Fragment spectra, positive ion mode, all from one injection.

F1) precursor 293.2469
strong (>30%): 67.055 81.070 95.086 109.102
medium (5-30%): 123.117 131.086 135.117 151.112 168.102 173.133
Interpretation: A weak lead: FA 18:3 methyl ester, C19H32O2, [M+H]+. Elutes at 329 s.
Peak assignments: m/z 151.112 C10H15O+; m/z 135.117 C10H15+; m/z 131.086 C10H11+; m/z 123.117 C9H15+; m/z 109.102 C8H13+; m/z 95.086 C7H11+; m/z 81.070 C6H9+; m/z 67.055 C5H7+

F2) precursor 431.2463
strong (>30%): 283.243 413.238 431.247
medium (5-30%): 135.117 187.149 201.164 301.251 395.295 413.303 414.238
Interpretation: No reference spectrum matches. Tentative formulas, best first: C22H39O6S+ 0.40. Precursor loses H2O to 413.238. Low-mass fragments fit 135.117 C10H15+. Elutes at 344 s.

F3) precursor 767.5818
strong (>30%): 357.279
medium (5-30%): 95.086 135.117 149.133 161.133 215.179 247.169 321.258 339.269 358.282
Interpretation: Tentatively CC(CCC(=O)OC1CCC2(C)C(CCC3C2CC(O)C2(C)C(C(C)CCC(=O)O)CCC32)C1)C1CCC2C3CCC4CC(O)CCC4(C)C3CC(O)C12C or a related isomer (C48H78O7, [M+H]+). Elutes at 347 s.
Peak assignments: m/z 357.279 C24H37O2+; m/z 339.269 C24H35O+; m/z 321.258 C24H33+; m/z 247.169 C16H23O2+; m/z 215.179 C16H23+; m/z 161.133 C12H17+; m/z 149.133 C11H17+; m/z 135.117 C10H15+; m/z 95.086 C7H11+

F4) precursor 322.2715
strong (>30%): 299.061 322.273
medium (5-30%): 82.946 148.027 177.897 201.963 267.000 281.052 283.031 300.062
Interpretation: Reads as siloxane background ion. Elutes at 352 s.

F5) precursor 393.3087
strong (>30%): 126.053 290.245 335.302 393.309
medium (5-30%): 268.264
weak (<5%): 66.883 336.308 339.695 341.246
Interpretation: [M+Na]+ of C21H42N2O3; probably Myristamidopropyl betaine, CCCCCCCCCCCCCC(=O)NCCC[N+](C)(C)CC(=O)[O-] or a near isomer. Class: Carboxylic acids and derivatives. Elutes at 333 s.
Ranked candidates for C21H42N2O3 [M+Na]+: Myristamidopropyl betaine, CCCCCCCCCCCCCC(=O)NCCC[N+](C)(C)CC(=O)[O-] (0.74); something else (0.26)
Peak assignments: m/z 393.309 C21H42N2NaO3+ precursor; m/z 335.302 C19H40N2NaO+ (C2H2O2 lost); m/z 290.245 C17H33NNaO+; m/z 268.264 C17H34NO+; m/z 126.053 C4H9NNaO2+

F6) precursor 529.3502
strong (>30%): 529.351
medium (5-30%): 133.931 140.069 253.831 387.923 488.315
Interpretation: Ion formula probably C30H50NaO6+. This scan alone may not settle the call. Elutes at 327 s.

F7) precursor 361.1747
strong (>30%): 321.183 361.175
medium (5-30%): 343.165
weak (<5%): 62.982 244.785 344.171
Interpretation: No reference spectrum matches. Tentative formulas, best first: C19H25N2O5+ 0.70. If right, neutral C19H24N2O5, [M+H]+. Precursor loses H2O to 343.165. Elutes at 355 s.

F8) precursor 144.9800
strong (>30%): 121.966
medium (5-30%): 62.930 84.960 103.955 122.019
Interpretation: Reads as inorganic or metal-containing ion. Elutes at 359 s.

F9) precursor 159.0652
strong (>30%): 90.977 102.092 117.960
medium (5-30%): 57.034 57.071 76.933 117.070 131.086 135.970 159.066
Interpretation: Ion formula probably C7H11O4+. Elutes at 329 s.

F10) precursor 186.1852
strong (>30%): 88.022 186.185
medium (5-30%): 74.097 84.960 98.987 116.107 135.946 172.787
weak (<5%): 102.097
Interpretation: Ion C11H24NO+, likely [M+H]+ of C11H23NO; structure open. Elutes at 342 s.

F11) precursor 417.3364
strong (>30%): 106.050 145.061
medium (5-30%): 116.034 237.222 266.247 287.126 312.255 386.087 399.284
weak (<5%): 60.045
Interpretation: Ion formula probably C27H45O3+. This scan alone may not settle the call. Much of the strong signal is not assigned to this ion. Elutes at 362 s.

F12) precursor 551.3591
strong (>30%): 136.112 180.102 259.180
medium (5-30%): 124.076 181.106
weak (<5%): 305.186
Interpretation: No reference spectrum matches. Tentative formulas, best first: C32H47N4O4+ 0.11. Low-mass fragments fit 136.112 C9H14N+, 124.076 C7H10NO+. Elutes at 348 s.

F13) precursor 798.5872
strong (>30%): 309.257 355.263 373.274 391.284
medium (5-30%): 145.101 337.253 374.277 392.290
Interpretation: [2M+NH4]+ of C24H38O4; probably 12-Ketolithocholic acid, CC(CCC(=O)O)C1CCC2C3CCC4CC(O)CCC4(C)C3CC(=O)C12C or a near isomer. This ion alone may not settle the call. Elutes at 326 s.
Peak assignments: m/z 391.284 C24H39O4+; m/z 373.274 C24H37O3+; m/z 355.263 C24H35O2+; m/z 337.253 C24H33O+; m/z 309.257 C23H33+; m/z 145.101 C11H13+

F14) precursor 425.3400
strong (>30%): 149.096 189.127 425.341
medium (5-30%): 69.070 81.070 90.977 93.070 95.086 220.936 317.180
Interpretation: Tentatively alpha-Tocotrienol, CC(C)=CCCC(C)=CCCC(C)=CCCC1(C)CCc2c(C)c(O)c(C)c(C)c2O1 (C29H44O2, [M+H]+). Elutes at 353 s.
Ranked candidates for C29H44O2 [M+H]+: alpha-Tocotrienol, CC(C)=CCCC(C)=CCCC(C)=CCCC1(C)CCc2c(C)c(O)c(C)c(C)c2O1 (0.62); something else (0.38)
Peak assignments: m/z 425.341 C29H45O2+ precursor; m/z 189.127 C13H17O+; m/z 149.096 C10H13O+; m/z 95.086 C7H11+; m/z 93.070 C7H9+; m/z 81.070 C6H9+; m/z 69.070 C5H9+

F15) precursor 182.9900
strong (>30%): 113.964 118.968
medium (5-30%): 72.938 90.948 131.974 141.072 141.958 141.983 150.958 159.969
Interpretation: Reads as inorganic or metal-containing ion. Elutes at 329 s.

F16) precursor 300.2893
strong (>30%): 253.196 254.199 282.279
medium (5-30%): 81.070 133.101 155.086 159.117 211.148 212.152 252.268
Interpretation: Ion C18H38NO2+, likely [M+H]+ of C18H37NO2; structure open. Elutes at 352 s.

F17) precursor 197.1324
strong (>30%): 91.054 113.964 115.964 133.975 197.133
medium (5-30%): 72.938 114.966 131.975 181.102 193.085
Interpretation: Ion formula probably C15H17+. This scan alone may not settle the call. Much of the strong signal is not assigned to this ion. Elutes at 356 s.

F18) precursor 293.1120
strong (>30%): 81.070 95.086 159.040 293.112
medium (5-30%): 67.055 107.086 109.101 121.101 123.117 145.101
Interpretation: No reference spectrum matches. Tentative formulas, best first: C14H17N2O5+ 0.35. Low-mass fragments fit 123.117 C9H15+, 121.101 C9H13+, 109.101 C8H13+, 107.086 C8H11+, 95.086 C7H11+, 81.070 C6H9+, 67.055 C5H7+. Elutes at 333 s.

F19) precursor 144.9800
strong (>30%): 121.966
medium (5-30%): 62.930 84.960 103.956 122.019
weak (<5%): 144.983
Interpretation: Reads as inorganic or metal-containing ion. Elutes at 328 s.

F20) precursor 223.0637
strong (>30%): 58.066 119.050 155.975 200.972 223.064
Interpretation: Reads as inorganic or metal-containing ion. This scan alone may not settle the call. Elutes at 354 s.

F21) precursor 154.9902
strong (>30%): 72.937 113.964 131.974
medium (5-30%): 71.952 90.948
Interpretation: Reads as inorganic or metal-containing ion. Elutes at 359 s.

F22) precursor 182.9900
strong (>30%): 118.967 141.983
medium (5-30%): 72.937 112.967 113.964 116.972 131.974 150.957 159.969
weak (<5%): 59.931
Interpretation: Reads as inorganic or metal-containing ion. Elutes at 360 s.

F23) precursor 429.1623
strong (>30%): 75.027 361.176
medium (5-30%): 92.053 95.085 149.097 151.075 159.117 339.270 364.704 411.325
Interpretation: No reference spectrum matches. No confident formula. Low-mass fragments fit 159.117 C12H15+, 149.097 C10H13O+, 95.085 C7H11+. Elutes at 356 s.

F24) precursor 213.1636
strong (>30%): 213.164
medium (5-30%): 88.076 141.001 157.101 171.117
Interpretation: Composition C16H21+; not identified further. This scan alone may not settle the call. Elutes at 348 s.
Ranked candidates for C16H22O [M+H-H2O]+: 1,1,4a-trimethyl-3,4,9,9a-tetrahydro-2H-fluoren-9-ol, CC1(C)CCCC2(C)c3ccccc3C(O)C12 (0.07); 1,4a-dimethyl-2,3,4,9,10,10a-hexahydrophenanthren-1-ol, CC1(O)CCCC2(C)c3ccccc3CCC12 (0.06); 2,4a-dimethyl-1,3,4,9,10,10a-hexahydrophenanthren-2-ol, CC1(O)CCC2(C)c3ccccc3CCC2C1 (0.05); something else (0.82)
Peak assignments: m/z 213.164 C16H21+ precursor; m/z 171.117 C13H15+ (C3H6 lost); m/z 157.101 C12H13+ (C4H8 lost)

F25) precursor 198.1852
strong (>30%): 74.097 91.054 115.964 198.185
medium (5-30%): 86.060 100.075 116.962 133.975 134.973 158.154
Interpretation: Ion formula probably C12H24NO+. Elutes at 331 s.
Peak assignments: m/z 198.185 C12H24NO+ precursor; m/z 158.154 C9H20NO+ (C3H4 lost); m/z 100.075 C5H10NO+ (C7H14 lost); m/z 91.054 C7H7+; m/z 86.060 C4H8NO+; m/z 74.097 C4H12N+

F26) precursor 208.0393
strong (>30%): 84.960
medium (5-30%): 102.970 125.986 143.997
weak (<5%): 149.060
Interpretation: Reads as calcium adduct ion (CaC7H10N3O2+). Elutes at 340 s.

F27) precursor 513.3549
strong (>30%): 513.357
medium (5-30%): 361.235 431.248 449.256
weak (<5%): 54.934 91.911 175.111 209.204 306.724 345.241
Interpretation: Ion formula probably C30H50NaO5+. This scan alone may not settle the call. Elutes at 343 s.

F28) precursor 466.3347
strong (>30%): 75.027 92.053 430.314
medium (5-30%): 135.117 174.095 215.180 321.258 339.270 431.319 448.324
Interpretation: Tentatively CSCCNC(=O)CCC(C)C1CCC2C3CCC4CC(O)CCC4(C)C3CC(O)C12C or a related isomer (C27H47NO3S, [M+H]+). Elutes at 357 s.
Ranked candidates for C27H47NO3S [M+H]+: CSCCNC(=O)CCC(C)C1CCC2C3CCC4CC(O)CCC4(C)C3CC(O)C12C (0.30); CSCCNC(=O)CCC(C)C1CCC2C3C(O)CC4CC(O)CCC4(C)C3CCC12C (0.19); something else (0.51)
Peak assignments: m/z 448.324 C27H46NO2S+ (H2O lost); m/z 430.314 C27H44NOS+ (2 H2O lost); m/z 339.270 C24H35O+; m/z 321.258 C24H33+; m/z 215.180 C16H23+; m/z 174.095 C8H16NOS+; m/z 135.117 C10H15+; m/z 92.053 C3H10NS+; m/z 75.027 C3H7S+

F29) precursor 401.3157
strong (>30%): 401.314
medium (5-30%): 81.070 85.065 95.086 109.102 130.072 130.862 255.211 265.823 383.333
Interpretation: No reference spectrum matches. No confident formula. Low-mass fragments fit 109.102 C8H13+, 95.086 C7H11+, 85.065 C5H9O+, 81.070 C6H9+. Elutes at 335 s.

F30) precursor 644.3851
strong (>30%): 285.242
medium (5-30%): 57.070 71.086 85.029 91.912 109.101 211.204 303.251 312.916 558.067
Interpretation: Ion formula probably C29H58NO14+. Elutes at 338 s.
Peak assignments: m/z 285.242 C17H33O3+; m/z 109.101 C8H13+; m/z 85.029 C4H5O2+; m/z 71.086 C5H11+; m/z 57.070 C4H9+

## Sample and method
Organism or sample type: Rattus norvegicus
Acquired on: Q Exactive
Preparation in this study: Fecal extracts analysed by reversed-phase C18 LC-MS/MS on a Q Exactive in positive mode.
Run details: material: feces; setting: chronic disruption of rhythms; treatment: control diet
Project: ONR Primary - Rat - fecal
